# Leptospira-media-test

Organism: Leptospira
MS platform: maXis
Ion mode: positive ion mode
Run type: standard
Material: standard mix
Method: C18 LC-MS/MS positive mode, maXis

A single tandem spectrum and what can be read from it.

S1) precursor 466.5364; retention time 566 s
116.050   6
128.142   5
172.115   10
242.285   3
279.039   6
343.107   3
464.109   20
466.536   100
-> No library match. Formula: undetermined. By mass alone: 128.142 C8H18N+, 116.050 C8H6N+.
